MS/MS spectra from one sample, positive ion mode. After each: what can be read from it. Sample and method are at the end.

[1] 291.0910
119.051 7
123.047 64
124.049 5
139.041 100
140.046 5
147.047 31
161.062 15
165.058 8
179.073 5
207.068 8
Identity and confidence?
Candidate ion formulas, none certain: C13H15N4O2S+ (score 0.34, explains 95%). Observed at 1.6 min.

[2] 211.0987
95.051 17 C6H7O+ (C5H8O3 lost)
105.035 100 C7H5O+ benzoyl
106.038 4
149.061 57 C9H9O2+ (C2H6O2 lost)
Annotation?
[M+H]+ of C11H14O4, probably 2-(2-Hydroxyethoxy)ethyl benzoate, O=C(OCCOCCO)c1ccccc1. Class: Benzene and substituted derivatives. Observed at 1.1 min.
Ranked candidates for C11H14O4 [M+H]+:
- 2-(2-Hydroxyethoxy)ethyl benzoate, O=C(OCCOCCO)c1ccccc1: 0.75
- not listed: 0.25

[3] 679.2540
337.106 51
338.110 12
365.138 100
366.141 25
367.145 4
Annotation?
Candidate ion formulas, none certain: C40H39O10+ (score 0.17, explains 100%). Observed at 0.7 min.

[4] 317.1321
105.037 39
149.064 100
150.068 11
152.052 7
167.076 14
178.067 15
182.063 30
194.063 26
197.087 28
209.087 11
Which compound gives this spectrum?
Candidate ion formulas, none certain: C17H21N2O2S+ (score 0.39, explains 100%). Observed at 2.5 min.

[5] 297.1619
183.089 23
199.084 29
209.105 24
211.085 100 C13H11N2O+ (C5H10O lost)
219.090 40 C15H11N2+ (C3H10O2 lost)
223.086 32 C14H11N2O+ (C4H10O lost)
233.106 29 C16H13N2+ (C2H8O2 lost)
237.102 100 C15H13N2O+ (C3H8O lost)
238.106 26
261.139 22 C18H17N2+ (2 H2O lost)
Identity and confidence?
Ion formula probably C18H21N2O2+. A better scan would help confirm this. Observed at 3.6 min.

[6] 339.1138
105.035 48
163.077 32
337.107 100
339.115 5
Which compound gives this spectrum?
Tentatively Diethylene glycol dibenzoate, O=C(OCCOCCOC(=O)c1ccccc1)c1ccccc1 (C18H18O5, [M+Na]+). What was isolated is the M+2 isotope of that ion. Observed at 1.3 min.

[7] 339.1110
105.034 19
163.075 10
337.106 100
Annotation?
Tentatively Diethylene glycol dibenzoate, O=C(OCCOCCOC(=O)c1ccccc1)c1ccccc1 (C18H18O5, [M+Na]+). What was isolated is the M+2 isotope of that ion. Observed at 0.4 min.

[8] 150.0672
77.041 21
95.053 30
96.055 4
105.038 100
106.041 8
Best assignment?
C7H8N3O+; most likely C7H7N3O as [M+H]+. No structure assigned. Much of the strong signal is not assigned to this ion. Observed at 2.4 min.

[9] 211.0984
77.040 4 C6H5+ phenyl
95.051 14
105.035 100 C7H5O+ benzoyl
106.039 6
149.061 47 C9H9O2+ (C2H6O2 lost)
What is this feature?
[M+H]+ of C11H14O4, probably 2-(2-Hydroxyethoxy)ethyl benzoate, O=C(OCCOCCO)c1ccccc1. Observed at 1.2 min.
Ranked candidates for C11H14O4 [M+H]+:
- 2-(2-Hydroxyethoxy)ethyl benzoate, O=C(OCCOCCO)c1ccccc1: 0.75
- not listed: 0.25

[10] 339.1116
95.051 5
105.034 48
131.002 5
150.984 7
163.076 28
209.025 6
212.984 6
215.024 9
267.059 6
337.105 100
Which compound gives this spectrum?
Tentatively Diethylene glycol dibenzoate, O=C(OCCOCCOC(=O)c1ccccc1)c1ccccc1 (C18H18O5, [M+Na]+). What was isolated is the M+2 isotope of that ion. Observed at 0.2 min.

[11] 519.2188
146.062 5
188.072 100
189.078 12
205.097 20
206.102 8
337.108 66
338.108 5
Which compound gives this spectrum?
Candidate ion formulas, none certain: C22H35N2O12+ (score 0.12, explains 95%). Observed at 1.0 min.

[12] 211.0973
77.039 7 C6H5+ phenyl
95.049 11 C6H7O+ (C5H8O3 lost)
105.035 100 C7H5O+ benzoyl
106.038 6
149.061 52 C9H9O2+ (C2H6O2 lost)
150.065 6
Annotation?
[M+H]+ of C11H14O4, probably 2-(2-Hydroxyethoxy)ethyl benzoate, O=C(OCCOCCO)c1ccccc1. Class: Benzene and substituted derivatives. Observed at 0.6 min.
Ranked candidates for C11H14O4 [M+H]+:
- 2-(2-Hydroxyethoxy)ethyl benzoate, O=C(OCCOCCO)c1ccccc1: 0.75
- not listed: 0.25

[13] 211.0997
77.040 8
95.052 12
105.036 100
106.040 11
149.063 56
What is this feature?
Candidate ion formulas, none certain: C8H19O4S+ (score 0.27, explains 77%). Observed at 1.7 min.

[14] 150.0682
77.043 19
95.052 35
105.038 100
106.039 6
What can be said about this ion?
Ion formula probably C7H8N3O+. A better scan would help confirm this. Much of the strong signal is not assigned to this ion. Observed at 2.8 min.

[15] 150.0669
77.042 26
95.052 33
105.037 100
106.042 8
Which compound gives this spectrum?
C7H8N3O+; most likely C7H7N3O as [M+H]+. No structure assigned. Much of the strong signal is not assigned to this ion. Observed at 2.2 min.

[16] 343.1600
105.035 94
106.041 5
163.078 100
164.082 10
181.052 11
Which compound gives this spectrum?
Candidate ion formulas, none certain: C18H23N4OS+ (score 0.22, explains 95%). Observed at 1.7 min.

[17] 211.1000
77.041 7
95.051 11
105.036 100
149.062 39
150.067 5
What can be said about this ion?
Candidate ion formulas, none certain: C8H19O4S+ (score 0.34, explains 92%). Observed at 1.7 min.

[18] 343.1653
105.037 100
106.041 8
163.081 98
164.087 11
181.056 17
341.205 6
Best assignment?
Ion formula probably C19H23N2O4+. A better scan would help confirm this. Much of the strong signal is not assigned to this ion. Observed at 2.9 min.

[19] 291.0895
105.035 7 C7H5O+ (C8H10O5 lost)
123.045 89 C7H7O2+ (C8H8O4 lost)
124.051 10
128.985 7
139.041 100 C7H7O3+ (C8H8O3 lost)
140.043 12
147.046 20 C9H7O2+ (C6H8O4 lost)
161.063 24
165.057 8
207.068 18
Identity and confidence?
[M+H]+ of C15H14O6, probably epicatechin, Oc1cc(O)c2c(c1)OC(c1ccc(O)c(O)c1)C(O)C2. Class: Flavonoids. Observed at 1.4 min.
Ranked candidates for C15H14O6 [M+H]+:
- epicatechin, Oc1cc(O)c2c(c1)OC(c1ccc(O)c(O)c1)C(O)C2: 0.82
- not listed: 0.18

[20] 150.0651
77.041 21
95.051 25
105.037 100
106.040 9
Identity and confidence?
Ion formula probably C7H8N3O+. A better scan would help confirm this. Much of the strong signal is not assigned to this ion. Observed at 1.1 min.

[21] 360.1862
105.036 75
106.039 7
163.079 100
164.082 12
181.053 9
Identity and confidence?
Not annotated. Observed at 1.7 min.

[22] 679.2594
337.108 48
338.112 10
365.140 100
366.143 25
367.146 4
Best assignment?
Candidate ion formulas, none certain: C33H43O15+ (score 0.41, explains 100%); C31H44NaO15+ (score 0.09, explains 100%). Observed at 1.2 min.

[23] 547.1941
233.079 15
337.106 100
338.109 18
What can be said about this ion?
Candidate ion formulas, none certain: C26H31N2O11+ (score 0.09, explains 100%). Observed at 0.2 min.

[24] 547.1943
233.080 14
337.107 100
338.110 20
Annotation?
Candidate ion formulas, none certain: C29H32NaO9+ (score 0.20, explains 100%). Observed at 0.8 min.

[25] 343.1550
105.034 100 C7H5O+
106.036 4
163.076 89 C10H11O2+ (C10H12O3 lost)
164.078 12
Annotation?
Tentatively Di(propylene glycol) dibenzoate, CC(COCC(C)OC(=O)c1ccccc1)OC(=O)c1ccccc1 (C20H22O5, [M+H]+). Class: Benzene and substituted derivatives. Observed at 0.1 min.
Ranked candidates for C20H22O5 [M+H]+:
- Di(propylene glycol) dibenzoate, CC(COCC(C)OC(=O)c1ccccc1)OC(=O)c1ccccc1: 0.61
- 2-(2-benzoyloxypropoxy)propyl benzoate, CC(COC(=O)c1ccccc1)OCC(C)OC(=O)c1ccccc1: 0.11
- 3-(3-benzoyloxypropoxy)propyl benzoate, O=C(OCCCOCCCOC(=O)c1ccccc1)c1ccccc1: 0.10
- 2-(1-benzoyloxypropan-2-yloxy)propyl benzoate, CC(COC(=O)c1ccccc1)OC(C)COC(=O)c1ccccc1: 0.09
- not listed: 0.09

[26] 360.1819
105.035 83 C7H5O+
106.036 8
163.076 100 C10H11O2+ (C10H15NO3 lost)
164.078 12
What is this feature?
Tentatively Di(propylene glycol) dibenzoate, CC(COCC(C)OC(=O)c1ccccc1)OC(=O)c1ccccc1 (C20H22O5, [M+NH4]+). Class: Benzene and substituted derivatives. Observed at 0.1 min.
Ranked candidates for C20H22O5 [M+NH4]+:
- Di(propylene glycol) dibenzoate, CC(COCC(C)OC(=O)c1ccccc1)OC(=O)c1ccccc1: 0.63
- 2-(2-benzoyloxypropoxy)propyl benzoate, CC(COC(=O)c1ccccc1)OCC(C)OC(=O)c1ccccc1: 0.14
- 2-(1-benzoyloxypropan-2-yloxy)propyl benzoate, CC(COC(=O)c1ccccc1)OC(C)COC(=O)c1ccccc1: 0.06
- 3-(3-benzoyloxypropoxy)propyl benzoate, O=C(OCCCOCCCOC(=O)c1ccccc1)c1ccccc1: 0.04
- not listed: 0.13

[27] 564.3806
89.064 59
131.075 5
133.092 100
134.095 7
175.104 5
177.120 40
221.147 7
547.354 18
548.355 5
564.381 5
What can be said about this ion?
Ion formula probably C28H54NO10+. The call may need more than this one scan. Much of the strong signal is not assigned to this ion. Observed at 3.3 min.

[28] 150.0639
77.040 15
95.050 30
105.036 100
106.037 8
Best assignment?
The ion is C9H9O2+. What was isolated is the M+1 isotope of that ion. Observed at 0.6 min.

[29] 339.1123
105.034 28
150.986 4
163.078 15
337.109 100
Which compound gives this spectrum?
Tentatively Diethylene glycol dibenzoate, O=C(OCCOCCOC(=O)c1ccccc1)c1ccccc1 (C18H18O5, [M+Na]+). What was isolated is the M+2 isotope of that ion. Observed at 1.4 min.

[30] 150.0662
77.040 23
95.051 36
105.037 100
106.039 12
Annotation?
C7H8N3O+; most likely C7H7N3O as [M+H]+. No structure assigned. Much of the strong signal is not assigned to this ion. Observed at 1.7 min.

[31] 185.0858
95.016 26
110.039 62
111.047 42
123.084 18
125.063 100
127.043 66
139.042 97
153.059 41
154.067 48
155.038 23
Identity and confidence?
Mass differences fit CH4O to 153.059, C2H4O2 to 125.063. Observed at 2.3 min.

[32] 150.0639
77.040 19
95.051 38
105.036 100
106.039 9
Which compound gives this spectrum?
The ion is C9H9O2+. What was isolated is the M+1 isotope of that ion. Observed at 0.6 min.

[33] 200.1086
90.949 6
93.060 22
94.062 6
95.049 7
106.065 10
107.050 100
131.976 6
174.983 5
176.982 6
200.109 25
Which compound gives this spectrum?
Candidate ion formulas, none certain: C13H14NO+ (score 0.43, explains 49%). Observed at 1.0 min.

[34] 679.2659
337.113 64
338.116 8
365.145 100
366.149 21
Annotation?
Candidate ion formulas, none certain: C33H43O15+ (score 0.13, explains 96%). Observed at 2.3 min.

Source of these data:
Sample origin: Homo sapiens
MS platform: maXis
Preparation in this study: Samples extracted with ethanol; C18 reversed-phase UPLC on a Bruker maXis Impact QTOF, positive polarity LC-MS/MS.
Material: oral cavity swab
Method: C18 RP-UPLC maXis Impact positive mode
Clinical group: healthy late preterm infant
Tags: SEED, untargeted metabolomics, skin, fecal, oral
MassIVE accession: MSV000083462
